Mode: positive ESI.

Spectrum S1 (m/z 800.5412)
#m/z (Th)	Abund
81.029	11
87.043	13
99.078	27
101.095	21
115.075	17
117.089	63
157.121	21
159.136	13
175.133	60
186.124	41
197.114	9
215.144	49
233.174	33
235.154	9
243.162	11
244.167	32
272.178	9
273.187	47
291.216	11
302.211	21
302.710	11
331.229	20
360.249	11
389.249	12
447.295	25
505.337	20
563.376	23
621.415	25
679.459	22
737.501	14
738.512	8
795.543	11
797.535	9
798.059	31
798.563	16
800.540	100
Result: Best ion formula, uncertain: C43H79NO10P+. This scan alone may not settle the call. tR 530 s.

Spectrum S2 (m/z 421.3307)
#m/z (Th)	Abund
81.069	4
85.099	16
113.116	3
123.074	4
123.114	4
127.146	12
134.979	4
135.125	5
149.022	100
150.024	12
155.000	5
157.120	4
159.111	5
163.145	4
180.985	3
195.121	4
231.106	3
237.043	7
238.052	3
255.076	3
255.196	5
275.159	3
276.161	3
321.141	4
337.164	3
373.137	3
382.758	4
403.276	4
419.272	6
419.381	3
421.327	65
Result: Ion C26H45O4+, likely [M+H]+ of C26H44O4; structure open. tR 528 s.
Possible structures for C26H44O4 [M+H]+ (probability): 0.15 CC(C(=O)OC(C)(C)C)C1CCC2C3C(O)CC4CC(O)CCC4(C)C3CCC12C; 0.05 COC(=O)CCC(C)C1CCC2C3C(OC)CC4CC(O)CCC4(C)C3CCC12C; 0.03 CCOC(=O)CCC(C)C1CCC2C3C(O)CC4CC(O)CCC4(C)C3CCC12C; 0.77 other
Assigned peaks: 81.069 C6H9+; 149.022 C8H5O3+; 421.327 C26H45O4+ precursor

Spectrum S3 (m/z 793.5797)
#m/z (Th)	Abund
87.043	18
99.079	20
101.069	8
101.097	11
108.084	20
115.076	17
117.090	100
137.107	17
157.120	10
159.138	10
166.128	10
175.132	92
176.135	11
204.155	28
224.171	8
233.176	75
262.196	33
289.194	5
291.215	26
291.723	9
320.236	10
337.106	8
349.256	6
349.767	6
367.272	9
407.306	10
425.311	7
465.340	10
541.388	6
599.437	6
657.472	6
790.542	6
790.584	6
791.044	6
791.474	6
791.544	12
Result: Fragments with one fitting formula: 137.107 C8H13N2+, 87.043 C4H7O2+. No confident formula. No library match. tR 526 s.

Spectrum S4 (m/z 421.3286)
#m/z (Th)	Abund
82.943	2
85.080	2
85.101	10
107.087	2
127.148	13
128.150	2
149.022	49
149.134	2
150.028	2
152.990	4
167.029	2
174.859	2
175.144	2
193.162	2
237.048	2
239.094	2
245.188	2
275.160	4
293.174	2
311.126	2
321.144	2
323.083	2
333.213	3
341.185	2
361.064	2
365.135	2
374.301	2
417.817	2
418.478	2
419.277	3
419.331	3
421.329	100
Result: Ion formula C26H45O4+; adduct and structure open. This scan alone may not settle the call. tR 526 s.
Possible structures for C26H44O4 [M+H]+ (probability): 0.12 CC(C(=O)OC(C)(C)C)C1CCC2C3C(O)CC4CC(O)CCC4(C)C3CCC12C; 0.04 COC(=O)CCC(C)C1CCC2C3C(OC)CC4CC(O)CCC4(C)C3CCC12C; 0.03 CCOC(=O)CCC(C)C1CCC2C3C(O)CC4CC(O)CCC4(C)C3CCC12C; 0.81 other
Assigned peaks: 85.101 C6H13+; 127.148 C9H19+; 149.022 C8H5O3+; 421.329 C26H45O4+ precursor

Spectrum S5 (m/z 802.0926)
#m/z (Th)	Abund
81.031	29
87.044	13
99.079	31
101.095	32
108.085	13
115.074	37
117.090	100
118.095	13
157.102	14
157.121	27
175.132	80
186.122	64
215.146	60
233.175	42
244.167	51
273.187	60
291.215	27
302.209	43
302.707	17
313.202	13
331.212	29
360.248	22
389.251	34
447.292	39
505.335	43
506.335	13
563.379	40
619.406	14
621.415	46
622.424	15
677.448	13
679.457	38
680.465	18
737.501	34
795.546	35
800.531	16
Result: Fragments with one fitting formula: 157.121 C9H17O2+, 101.095 C6H13O+, 87.044 C4H7O2+. No confident formula. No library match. tR 527 s.

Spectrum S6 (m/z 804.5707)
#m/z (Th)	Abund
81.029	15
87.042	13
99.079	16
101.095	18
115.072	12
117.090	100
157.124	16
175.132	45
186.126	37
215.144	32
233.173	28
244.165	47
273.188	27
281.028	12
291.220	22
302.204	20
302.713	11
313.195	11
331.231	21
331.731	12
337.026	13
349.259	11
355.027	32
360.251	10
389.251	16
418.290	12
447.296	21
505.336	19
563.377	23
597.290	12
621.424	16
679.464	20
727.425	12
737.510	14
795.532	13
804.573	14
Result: Fragments with one fitting formula: 117.090 C6H13O2+, 101.095 C6H13O+. No confident formula. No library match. tR 525 s.

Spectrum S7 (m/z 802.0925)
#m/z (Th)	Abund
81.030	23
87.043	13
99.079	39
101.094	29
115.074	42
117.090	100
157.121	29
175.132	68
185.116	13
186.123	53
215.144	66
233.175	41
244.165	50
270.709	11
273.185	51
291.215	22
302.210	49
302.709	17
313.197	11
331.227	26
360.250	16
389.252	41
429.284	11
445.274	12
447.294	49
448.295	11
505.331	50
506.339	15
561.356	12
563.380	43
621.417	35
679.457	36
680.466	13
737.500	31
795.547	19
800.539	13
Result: Fragments with one fitting formula: 157.121 C9H17O2+, 87.043 C4H7O2+. No confident formula. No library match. tR 528 s.

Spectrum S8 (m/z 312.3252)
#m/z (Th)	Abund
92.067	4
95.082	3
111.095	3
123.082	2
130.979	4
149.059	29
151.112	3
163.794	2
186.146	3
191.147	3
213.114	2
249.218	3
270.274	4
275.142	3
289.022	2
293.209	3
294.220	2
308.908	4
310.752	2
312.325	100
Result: Best ion formula, uncertain: C20H42NO+. This scan alone may not settle the call. tR 531 s.

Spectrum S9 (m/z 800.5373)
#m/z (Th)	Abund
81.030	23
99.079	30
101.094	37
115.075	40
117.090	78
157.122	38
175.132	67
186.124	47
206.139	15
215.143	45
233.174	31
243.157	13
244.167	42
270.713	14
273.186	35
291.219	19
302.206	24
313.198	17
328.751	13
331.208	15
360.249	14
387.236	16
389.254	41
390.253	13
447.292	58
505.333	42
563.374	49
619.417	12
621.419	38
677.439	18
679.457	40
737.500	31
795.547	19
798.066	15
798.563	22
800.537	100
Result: Fragments with one fitting formula: 157.122 C9H17O2+, 115.075 C6H11O2+. No confident formula. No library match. tR 530 s.

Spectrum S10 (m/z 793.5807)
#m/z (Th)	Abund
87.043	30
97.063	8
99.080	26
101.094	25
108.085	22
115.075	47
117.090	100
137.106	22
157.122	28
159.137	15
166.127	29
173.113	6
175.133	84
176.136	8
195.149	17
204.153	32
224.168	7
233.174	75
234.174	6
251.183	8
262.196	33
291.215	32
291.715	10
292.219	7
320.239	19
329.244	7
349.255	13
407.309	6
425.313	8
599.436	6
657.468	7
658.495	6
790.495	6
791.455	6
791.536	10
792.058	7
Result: Fragments with one fitting formula: 159.137 C9H19O2+, 157.122 C9H17O2+, 137.106 C8H13N2+, 115.075 C6H11O2+, 99.080 C6H11O+, 87.043 C4H7O2+. No confident formula. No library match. tR 529 s.

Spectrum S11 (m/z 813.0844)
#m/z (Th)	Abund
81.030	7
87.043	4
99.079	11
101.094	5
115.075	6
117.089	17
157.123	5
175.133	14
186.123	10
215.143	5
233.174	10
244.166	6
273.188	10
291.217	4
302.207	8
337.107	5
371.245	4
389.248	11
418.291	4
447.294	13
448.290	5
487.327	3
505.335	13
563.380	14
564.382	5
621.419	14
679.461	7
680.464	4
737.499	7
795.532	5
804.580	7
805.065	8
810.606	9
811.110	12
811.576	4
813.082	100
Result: Fragments with one fitting formula: 115.075 C6H11O2+, 87.043 C4H7O2+. No confident formula. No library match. tR 525 s.

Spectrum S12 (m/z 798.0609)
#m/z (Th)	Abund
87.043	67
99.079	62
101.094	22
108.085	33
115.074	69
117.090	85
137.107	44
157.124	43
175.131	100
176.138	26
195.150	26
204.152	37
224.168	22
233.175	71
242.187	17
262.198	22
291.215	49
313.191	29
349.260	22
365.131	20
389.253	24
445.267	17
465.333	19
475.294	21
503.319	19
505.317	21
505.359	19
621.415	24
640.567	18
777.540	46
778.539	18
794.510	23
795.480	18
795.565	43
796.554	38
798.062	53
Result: Fragments with one fitting formula: 137.107 C8H13N2+, 117.090 C6H13O2+, 87.043 C4H7O2+. No confident formula. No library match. tR 531 s.

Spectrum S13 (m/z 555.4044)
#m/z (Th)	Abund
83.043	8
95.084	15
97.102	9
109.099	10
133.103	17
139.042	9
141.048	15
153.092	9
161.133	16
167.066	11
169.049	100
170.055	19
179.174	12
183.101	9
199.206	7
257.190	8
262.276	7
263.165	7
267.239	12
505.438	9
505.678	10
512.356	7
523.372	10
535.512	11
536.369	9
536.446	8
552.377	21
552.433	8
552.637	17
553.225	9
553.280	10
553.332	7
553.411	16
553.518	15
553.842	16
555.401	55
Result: Best ion formula, uncertain: C35H55O5+. tR 524 s.

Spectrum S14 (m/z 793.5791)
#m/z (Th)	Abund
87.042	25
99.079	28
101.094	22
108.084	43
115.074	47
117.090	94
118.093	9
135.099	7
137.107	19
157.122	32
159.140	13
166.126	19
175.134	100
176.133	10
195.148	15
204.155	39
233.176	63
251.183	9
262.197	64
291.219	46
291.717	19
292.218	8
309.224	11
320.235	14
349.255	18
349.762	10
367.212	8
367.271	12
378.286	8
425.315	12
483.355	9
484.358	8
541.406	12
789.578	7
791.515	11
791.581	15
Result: Fragments with one fitting formula: 157.122 C9H17O2+, 137.107 C8H13N2+, 117.090 C6H13O2+. No confident formula. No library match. tR 527 s.

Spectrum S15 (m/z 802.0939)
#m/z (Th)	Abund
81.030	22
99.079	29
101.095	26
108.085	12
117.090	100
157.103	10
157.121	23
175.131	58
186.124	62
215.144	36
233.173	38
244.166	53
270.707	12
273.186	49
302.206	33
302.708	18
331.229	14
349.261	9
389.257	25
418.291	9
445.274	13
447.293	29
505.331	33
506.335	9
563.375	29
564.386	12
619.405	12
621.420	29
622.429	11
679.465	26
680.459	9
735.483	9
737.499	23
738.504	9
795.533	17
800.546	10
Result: Fragments with one fitting formula: 117.090 C6H13O2+, 101.095 C6H13O+. No confident formula. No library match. tR 526 s.

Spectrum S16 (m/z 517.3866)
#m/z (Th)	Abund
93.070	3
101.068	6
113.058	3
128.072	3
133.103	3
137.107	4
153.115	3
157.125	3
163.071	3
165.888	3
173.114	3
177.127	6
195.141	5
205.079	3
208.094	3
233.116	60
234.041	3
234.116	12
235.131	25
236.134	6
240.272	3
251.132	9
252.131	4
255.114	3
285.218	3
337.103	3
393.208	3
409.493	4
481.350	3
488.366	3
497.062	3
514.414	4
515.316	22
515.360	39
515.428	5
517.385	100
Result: Ion formula C30H54NaO5+; adduct and structure open. This scan alone may not settle the call. tR 528 s.

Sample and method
Species: Homo sapiens
Instrument: maXis
Material: feces
Data set: Danone fermentation study
Keywords: fecal, fermentation, fermented foods
